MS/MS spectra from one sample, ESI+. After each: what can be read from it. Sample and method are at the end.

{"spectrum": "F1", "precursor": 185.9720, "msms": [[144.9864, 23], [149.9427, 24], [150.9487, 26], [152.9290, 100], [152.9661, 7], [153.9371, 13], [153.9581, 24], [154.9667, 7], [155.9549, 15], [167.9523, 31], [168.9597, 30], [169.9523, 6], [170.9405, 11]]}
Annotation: Likely inorganic or metal-containing ion. Estimated probability 0.80. Observed at 0.8 min.

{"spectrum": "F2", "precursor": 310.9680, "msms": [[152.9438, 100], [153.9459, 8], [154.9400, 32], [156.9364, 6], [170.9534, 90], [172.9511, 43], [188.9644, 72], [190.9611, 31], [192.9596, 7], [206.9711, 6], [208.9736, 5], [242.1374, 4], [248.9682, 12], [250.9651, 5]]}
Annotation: Likely inorganic or metal-containing ion. Estimated probability 0.80. Observed at 1.0 min.

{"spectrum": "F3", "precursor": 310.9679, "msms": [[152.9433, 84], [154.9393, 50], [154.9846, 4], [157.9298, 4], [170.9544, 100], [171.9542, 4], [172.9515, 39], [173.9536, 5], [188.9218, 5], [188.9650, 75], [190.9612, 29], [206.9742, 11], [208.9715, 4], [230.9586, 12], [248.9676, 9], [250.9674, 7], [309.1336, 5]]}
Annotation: Likely inorganic or metal-containing ion. Estimated probability 0.80. Observed at 1.0 min.

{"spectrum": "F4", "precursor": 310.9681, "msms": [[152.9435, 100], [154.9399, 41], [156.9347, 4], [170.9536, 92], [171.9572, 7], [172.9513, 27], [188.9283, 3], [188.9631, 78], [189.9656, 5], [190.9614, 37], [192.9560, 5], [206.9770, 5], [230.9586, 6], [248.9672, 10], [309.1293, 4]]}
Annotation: Likely inorganic or metal-containing ion. Estimated probability 0.80. Observed at 1.0 min.

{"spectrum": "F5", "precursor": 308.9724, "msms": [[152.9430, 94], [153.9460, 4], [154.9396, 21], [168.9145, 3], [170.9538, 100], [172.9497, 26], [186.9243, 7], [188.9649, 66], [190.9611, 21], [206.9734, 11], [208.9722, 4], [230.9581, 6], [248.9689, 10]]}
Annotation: Likely inorganic or metal-containing ion. Estimated probability 0.80. Observed at 1.2 min.

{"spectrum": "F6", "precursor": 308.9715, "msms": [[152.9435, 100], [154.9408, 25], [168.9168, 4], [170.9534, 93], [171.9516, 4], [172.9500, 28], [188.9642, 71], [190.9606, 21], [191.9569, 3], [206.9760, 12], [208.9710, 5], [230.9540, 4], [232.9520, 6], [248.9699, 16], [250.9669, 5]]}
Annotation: Likely inorganic or metal-containing ion. Estimated probability 0.80. Observed at 1.5 min.

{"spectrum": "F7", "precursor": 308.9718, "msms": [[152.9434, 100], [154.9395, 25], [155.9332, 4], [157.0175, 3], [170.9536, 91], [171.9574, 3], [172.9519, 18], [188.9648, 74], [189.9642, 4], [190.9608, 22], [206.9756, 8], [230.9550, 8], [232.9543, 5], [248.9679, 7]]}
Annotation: Likely inorganic or metal-containing ion. Estimated probability 0.80. Observed at 1.8 min.

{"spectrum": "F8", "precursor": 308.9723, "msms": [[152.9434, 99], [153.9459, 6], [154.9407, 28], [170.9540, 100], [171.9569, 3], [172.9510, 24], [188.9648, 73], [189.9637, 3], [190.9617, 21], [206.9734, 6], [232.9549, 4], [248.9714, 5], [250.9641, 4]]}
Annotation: Likely inorganic or metal-containing ion. Estimated probability 0.80. Observed at 2.4 min.

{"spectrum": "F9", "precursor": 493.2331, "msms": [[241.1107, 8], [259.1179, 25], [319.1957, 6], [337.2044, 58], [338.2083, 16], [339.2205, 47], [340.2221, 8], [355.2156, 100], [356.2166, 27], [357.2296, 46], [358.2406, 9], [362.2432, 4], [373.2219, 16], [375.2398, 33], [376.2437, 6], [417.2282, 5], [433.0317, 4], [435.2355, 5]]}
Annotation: Ranked ion formulas (unconfirmed): C24H39NaO7P+ (score 0.21, explains 94%). Observed at 2.6 min.

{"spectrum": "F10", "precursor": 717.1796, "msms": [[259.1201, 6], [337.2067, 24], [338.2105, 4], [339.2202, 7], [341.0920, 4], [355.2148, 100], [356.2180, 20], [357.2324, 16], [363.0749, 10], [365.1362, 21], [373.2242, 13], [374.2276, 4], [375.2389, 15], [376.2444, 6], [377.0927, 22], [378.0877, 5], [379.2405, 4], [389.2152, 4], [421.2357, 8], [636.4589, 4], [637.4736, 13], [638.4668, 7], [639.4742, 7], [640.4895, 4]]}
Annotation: Ranked ion formulas (unconfirmed): C29H37N2O17S+ (score 0.19, explains 82%). Observed at 2.7 min.

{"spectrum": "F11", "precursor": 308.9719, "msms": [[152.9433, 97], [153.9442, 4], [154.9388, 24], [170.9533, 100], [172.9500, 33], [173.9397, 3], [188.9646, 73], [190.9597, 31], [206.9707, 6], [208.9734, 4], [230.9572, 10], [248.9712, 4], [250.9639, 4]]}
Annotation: Likely inorganic or metal-containing ion. Estimated probability 0.80. Observed at 3.0 min.

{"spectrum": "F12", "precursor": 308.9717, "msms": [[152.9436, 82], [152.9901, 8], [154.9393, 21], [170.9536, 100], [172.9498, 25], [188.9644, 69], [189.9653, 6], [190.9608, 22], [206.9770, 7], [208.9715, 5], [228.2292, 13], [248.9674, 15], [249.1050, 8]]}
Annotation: Likely inorganic or metal-containing ion. Estimated probability 0.80. Observed at 3.2 min.

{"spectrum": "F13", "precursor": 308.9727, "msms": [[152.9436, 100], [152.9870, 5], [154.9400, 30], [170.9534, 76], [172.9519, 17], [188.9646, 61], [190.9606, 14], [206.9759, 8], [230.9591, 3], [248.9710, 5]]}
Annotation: Likely inorganic or metal-containing ion. Estimated probability 0.80. Observed at 3.3 min.

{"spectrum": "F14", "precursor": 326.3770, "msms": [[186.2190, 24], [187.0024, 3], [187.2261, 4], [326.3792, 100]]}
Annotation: Ion formula C22H48N+; adduct and structure open. This scan alone may not settle the call. Observed at 3.8 min.

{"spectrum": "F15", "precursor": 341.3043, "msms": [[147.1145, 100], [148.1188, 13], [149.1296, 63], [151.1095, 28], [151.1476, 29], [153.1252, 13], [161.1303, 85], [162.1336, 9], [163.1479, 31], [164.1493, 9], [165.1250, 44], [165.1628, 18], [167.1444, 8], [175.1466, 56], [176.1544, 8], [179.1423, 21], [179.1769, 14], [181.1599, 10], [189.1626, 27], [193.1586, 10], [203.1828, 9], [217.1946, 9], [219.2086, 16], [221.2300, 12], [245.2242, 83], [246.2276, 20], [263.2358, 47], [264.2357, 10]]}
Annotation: Small ions: 165.1628 C12H21+, 151.1476 C11H19+. Observed at 4.4 min.

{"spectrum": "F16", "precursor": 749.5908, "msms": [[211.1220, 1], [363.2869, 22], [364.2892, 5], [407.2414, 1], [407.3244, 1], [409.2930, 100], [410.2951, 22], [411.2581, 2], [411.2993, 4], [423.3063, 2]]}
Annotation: Best ion formula, uncertain: C43H82NaO8+. Another ion of the same compound would help confirm this. Estimated probability 0.59. Observed at 4.6 min.
Annotated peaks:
363.2869 C21H40NaO3+

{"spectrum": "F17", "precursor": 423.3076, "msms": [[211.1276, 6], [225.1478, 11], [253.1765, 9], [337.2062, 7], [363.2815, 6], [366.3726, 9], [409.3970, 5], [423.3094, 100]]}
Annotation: Best ion formula, uncertain: C23H44NaO5+. This scan alone may not settle the call. Observed at 4.7 min.

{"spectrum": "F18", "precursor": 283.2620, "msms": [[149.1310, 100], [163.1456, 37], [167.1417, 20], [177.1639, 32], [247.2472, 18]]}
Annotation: Ion formula C18H35O2+; adduct and structure open. This scan alone may not settle the call. Observed at 4.8 min.

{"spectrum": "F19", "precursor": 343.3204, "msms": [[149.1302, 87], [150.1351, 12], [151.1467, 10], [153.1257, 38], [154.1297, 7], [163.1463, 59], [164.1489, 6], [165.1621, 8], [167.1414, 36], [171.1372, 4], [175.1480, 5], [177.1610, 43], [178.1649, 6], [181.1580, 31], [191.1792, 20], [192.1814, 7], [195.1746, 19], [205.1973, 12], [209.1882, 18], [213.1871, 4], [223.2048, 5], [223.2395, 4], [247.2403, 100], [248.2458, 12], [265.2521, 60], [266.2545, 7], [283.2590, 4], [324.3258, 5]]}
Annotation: Best ion formula, uncertain: C21H43O3+. Another ion of the same compound would help confirm this. Much of the strong signal is not assigned to this ion. Observed at 4.8 min.

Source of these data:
Instrument: maXis
This injection: run type: standard; material: synthetic acyl ester mixture with fatty acid C20:0; method: LC-MS/MS, maXis Q-ToF, positive mode
Project: Synthetic mixtures of acyl esters
Keywords: acyl esters, lipid
Accession: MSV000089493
